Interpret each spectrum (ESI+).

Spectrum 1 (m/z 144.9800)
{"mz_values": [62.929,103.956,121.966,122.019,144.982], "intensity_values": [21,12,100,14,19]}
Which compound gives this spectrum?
Reads as inorganic or metal-containing ion. tR 337 s.

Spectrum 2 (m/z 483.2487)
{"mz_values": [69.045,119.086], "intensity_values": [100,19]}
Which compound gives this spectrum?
Candidate ion formulas, none certain: C27H35N2O6+ (70% of fragment height). Low-mass fragments fit 119.086 C9H11+, 69.045 C3H5N2+. tR 336 s.

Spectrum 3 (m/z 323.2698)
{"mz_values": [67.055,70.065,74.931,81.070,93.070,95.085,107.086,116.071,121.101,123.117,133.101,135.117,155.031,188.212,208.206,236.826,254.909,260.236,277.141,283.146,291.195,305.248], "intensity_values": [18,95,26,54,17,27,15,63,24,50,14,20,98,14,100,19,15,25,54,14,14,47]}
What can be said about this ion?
Best ion formula, uncertain: C19H35N2O2+. This scan alone may not settle the call. tR 337 s.
Assigned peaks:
  67.055 C5H7+
  70.065 C4H8N+
  81.070 C6H9+
  93.070 C7H9+
  95.085 C7H11+
  107.086 C8H11+
  116.071 C5H10NO2+
  121.101 C9H13+
  123.117 C9H15+
  133.101 C10H13+
  135.117 C10H15+
  208.206 C14H26N+

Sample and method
Sample origin: Mus musculus
Mass spectrometer: Q Exactive
Method: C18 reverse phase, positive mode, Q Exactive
Extract: methanol-water (4:1)
Treatment: sleep deprivation
Strain: C57BL/6N
Material: serum
Study: ONR Primary - plasma
Keywords: sleep, GNPS, plasma, metabolomics
